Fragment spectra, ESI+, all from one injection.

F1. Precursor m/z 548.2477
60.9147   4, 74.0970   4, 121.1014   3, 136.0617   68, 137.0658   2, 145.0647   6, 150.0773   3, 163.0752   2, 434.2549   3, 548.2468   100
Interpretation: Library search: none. No confident formula. By mass alone: 145.0647 C10H9O+. RT 5.4 min.

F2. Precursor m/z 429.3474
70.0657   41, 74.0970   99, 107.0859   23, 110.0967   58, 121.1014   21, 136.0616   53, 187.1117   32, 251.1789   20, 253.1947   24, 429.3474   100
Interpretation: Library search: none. No confident formula. By mass alone: 110.0967 C7H12N+, 107.0859 C8H11+, 74.0970 C4H12N+. RT 5.4 min.

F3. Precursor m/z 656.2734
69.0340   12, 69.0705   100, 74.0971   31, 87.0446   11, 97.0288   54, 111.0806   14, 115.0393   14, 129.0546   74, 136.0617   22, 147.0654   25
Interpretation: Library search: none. No confident formula. By mass alone: 147.0654 C6H11O4+, 129.0546 C6H9O3+, 115.0393 C5H7O3+, 111.0806 C7H11O+, 97.0288 C5H5O2+. RT 5.4 min.

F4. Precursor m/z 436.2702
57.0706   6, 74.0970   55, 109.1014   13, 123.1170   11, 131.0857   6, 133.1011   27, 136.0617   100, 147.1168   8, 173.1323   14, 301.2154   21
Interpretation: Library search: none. No confident formula. By mass alone: 109.1014 C8H13+, 74.0970 C4H12N+. RT 5.4 min.

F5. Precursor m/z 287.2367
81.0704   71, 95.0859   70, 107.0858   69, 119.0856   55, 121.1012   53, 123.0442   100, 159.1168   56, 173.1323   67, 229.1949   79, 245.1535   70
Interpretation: The ion is C20H31O+. RT 5.4 min.

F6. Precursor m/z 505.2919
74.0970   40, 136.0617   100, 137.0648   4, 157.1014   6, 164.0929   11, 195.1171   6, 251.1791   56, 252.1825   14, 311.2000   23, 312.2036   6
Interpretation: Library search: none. Tentative formulas, best first: C28H37N6O3+ (score 0.11, explains 85%). By mass alone: 164.0929 C7H10N5+, 74.0970 C4H12N+. RT 5.5 min.

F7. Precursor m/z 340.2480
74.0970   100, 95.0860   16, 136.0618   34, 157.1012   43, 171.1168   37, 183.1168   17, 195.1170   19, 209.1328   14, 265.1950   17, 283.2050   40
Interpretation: Peaks explained: 183.1168 C14H15+, 74.0970 C4H12N+. Tentative composition C19H34NO4+. RT 5.5 min.

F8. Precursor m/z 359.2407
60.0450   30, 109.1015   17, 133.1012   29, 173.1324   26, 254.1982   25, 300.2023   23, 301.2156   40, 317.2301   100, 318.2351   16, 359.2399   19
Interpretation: The ion is C22H32NO3+. Likely class: Prenol lipids. What was isolated is the M+1 isotope of that ion. RT 5.5 min.

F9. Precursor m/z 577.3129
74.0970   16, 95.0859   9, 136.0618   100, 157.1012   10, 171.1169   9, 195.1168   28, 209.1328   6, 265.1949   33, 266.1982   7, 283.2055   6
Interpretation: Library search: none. No confident formula. By mass alone: 95.0859 C7H11+, 74.0970 C4H12N+. RT 5.5 min.

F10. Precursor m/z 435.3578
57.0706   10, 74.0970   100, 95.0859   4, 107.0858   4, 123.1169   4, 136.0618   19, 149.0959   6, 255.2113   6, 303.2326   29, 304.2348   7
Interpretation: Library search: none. Tentative formulas, best first: C26H47N2O3+ (score 0.56, explains 70%). If right, neutral C26H46N2O3, [M+H]+. Under C26H47N2O3+: peaks explained: 303.2326 C20H31O2+, 149.0959 C10H13O+, 107.0858 C8H11+, 95.0859 C7H11+, 74.0970 C4H12N+, 57.0706 C4H9+. RT 5.7 min.

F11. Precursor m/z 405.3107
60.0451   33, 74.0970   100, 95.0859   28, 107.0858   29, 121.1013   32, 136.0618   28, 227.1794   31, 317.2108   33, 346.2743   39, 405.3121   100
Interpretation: Tentative composition C24H41N2O3+. Another ion of the same compound would help confirm this. RT 5.7 min.

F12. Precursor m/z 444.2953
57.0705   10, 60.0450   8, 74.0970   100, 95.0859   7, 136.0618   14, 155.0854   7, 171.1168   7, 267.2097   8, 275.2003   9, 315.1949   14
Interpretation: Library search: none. No confident formula. By mass alone: 155.0854 C12H11+, 95.0859 C7H11+, 74.0970 C4H12N+. RT 5.8 min.

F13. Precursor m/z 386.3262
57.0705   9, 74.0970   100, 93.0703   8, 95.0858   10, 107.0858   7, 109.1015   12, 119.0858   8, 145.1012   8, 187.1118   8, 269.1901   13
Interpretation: Tentative composition C22H44NO4+. Another ion of the same compound would help confirm this. RT 5.8 min.

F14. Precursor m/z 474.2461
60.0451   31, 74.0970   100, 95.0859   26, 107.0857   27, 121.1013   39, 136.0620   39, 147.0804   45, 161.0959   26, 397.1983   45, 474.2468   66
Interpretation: Tentative composition C24H37NNaO7+. Another ion of the same compound would help confirm this. RT 5.8 min.

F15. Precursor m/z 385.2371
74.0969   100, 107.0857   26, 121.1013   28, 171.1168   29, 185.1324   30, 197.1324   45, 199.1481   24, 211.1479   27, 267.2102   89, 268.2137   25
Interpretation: Peaks explained: 267.2102 C20H27+, 197.1324 C15H17+. The ion is C24H33O4+. RT 5.8 min.

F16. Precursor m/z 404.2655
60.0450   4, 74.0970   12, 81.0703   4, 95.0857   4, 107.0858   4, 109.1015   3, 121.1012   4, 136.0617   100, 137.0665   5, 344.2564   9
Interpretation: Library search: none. No confident formula. By mass alone: 74.0970 C4H12N+. RT 5.8 min.

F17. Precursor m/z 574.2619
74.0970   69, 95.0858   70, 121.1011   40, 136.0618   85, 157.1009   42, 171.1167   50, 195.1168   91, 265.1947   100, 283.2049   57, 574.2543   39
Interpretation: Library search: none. No confident formula. By mass alone: 95.0858 C7H11+, 74.0970 C4H12N+. RT 5.8 min.

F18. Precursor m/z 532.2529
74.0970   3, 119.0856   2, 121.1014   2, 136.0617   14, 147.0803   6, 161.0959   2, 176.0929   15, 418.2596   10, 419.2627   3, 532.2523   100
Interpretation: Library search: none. No confident formula. By mass alone: 161.0959 C11H13O+, 147.0803 C10H11O+, 119.0856 C9H11+. RT 5.9 min.

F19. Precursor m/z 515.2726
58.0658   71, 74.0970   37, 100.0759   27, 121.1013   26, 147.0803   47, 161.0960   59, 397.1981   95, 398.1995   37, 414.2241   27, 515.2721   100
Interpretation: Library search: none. No confident formula. By mass alone: 161.0960 C11H13O+, 147.0803 C10H11O+, 100.0759 C5H10NO+. RT 5.9 min.

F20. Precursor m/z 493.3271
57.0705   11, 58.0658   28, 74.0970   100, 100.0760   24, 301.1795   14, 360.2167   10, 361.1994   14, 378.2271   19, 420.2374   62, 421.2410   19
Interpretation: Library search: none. Tentative formulas, best first: C27H45N2O6+ (score 0.33, explains 55%). By mass alone: 100.0760 C5H10NO+, 74.0970 C4H12N+. RT 5.9 min.

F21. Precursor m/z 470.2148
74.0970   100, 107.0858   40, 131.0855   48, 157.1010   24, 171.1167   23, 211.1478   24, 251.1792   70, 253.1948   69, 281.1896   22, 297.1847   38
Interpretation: Tentative composition C24H33NNaO7+. Another ion of the same compound would help confirm this. RT 5.9 min.

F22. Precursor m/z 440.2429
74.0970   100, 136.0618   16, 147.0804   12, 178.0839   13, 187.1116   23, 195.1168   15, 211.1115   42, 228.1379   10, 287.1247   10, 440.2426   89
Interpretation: Main product ions: 211.1115 C15H15O+, 74.0970 C4H12N+. Tentative composition C26H34NO5+. RT 5.9 min.

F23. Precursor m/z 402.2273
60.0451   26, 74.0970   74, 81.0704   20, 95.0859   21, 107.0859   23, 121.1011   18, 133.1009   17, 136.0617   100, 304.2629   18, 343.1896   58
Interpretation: The ion is C23H32NO5+. A better scan would help confirm this. RT 5.9 min.

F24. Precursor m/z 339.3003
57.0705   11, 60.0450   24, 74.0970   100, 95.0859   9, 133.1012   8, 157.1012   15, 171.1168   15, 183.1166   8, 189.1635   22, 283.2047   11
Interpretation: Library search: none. Tentative formulas, best first: C20H39N2O2+ (score 0.43, explains 75%). By mass alone: 95.0859 C7H11+, 74.0970 C4H12N+. RT 6.0 min.

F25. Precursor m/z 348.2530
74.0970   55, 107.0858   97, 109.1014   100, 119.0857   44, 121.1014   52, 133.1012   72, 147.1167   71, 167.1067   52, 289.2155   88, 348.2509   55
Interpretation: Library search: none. No confident formula. By mass alone: 119.0857 C9H11+, 109.1014 C8H13+, 107.0858 C8H11+. RT 6.0 min.

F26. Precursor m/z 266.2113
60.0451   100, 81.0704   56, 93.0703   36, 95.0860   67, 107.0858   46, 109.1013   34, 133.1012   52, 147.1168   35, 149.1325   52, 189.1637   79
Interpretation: Fragment formulas: 189.1637 C14H21+, 95.0860 C7H11+, 81.0704 C6H9+, 60.0451 C2H6NO+. C16H28NO2+; most likely C16H27NO2 as [M+H]+. No structure assigned. RT 6.0 min.

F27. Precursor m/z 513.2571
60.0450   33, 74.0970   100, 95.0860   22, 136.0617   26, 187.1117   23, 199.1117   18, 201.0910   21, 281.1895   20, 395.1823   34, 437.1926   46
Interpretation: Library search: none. No confident formula. By mass alone: 95.0860 C7H11+. RT 6.0 min.

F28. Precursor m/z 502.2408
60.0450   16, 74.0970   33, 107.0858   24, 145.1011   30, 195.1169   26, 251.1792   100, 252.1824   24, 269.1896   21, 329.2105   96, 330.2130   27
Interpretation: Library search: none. No confident formula. By mass alone: 107.0858 C8H11+, 74.0970 C4H12N+. RT 6.0 min.

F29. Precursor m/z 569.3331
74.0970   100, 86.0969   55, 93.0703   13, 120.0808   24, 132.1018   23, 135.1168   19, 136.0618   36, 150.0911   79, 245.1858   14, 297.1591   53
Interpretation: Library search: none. No confident formula. By mass alone: 150.0911 C9H12NO+, 132.1018 C6H14NO2+, 120.0808 C8H10N+, 86.0969 C5H12N+, 74.0970 C4H12N+. RT 6.0 min.

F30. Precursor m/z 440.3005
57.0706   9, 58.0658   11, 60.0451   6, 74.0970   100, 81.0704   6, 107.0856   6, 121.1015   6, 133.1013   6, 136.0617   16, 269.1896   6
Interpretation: Tentative composition C24H42NO6+. RT 6.0 min.

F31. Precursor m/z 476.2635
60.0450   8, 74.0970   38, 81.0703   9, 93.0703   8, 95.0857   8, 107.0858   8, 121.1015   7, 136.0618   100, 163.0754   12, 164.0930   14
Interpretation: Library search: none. No confident formula. By mass alone: 164.0930 C7H10N5+, 107.0858 C8H11+, 95.0857 C7H11+, 81.0703 C6H9+, 74.0970 C4H12N+. RT 6.1 min.

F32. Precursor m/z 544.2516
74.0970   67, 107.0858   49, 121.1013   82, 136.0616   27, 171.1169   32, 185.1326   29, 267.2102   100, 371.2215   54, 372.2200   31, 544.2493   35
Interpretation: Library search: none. No confident formula. By mass alone: 107.0858 C8H11+, 74.0970 C4H12N+. RT 6.1 min.

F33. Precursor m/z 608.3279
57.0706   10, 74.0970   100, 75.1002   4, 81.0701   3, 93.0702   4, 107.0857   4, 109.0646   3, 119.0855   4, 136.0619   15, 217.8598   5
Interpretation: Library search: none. No confident formula. By mass alone: 74.0970 C4H12N+. RT 6.1 min.

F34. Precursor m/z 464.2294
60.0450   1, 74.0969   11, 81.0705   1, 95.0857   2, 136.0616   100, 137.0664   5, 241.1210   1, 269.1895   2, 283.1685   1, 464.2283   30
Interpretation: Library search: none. No confident formula. By mass alone: 74.0969 C4H12N+. RT 6.1 min.

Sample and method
Source given for the study: environmental samples
Acquired on: Q Exactive HF
Preparation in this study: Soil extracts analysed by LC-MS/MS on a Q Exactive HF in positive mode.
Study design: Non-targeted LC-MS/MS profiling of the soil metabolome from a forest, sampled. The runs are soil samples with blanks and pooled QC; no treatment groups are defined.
Method: positive mode LC-MS/MS, Q Exactive HF
Material: forest soil
Setting: forest
Title: Tuebingen Forest Soil Meta-Metabolome
Keywords: Soil, Meta-Metabolome
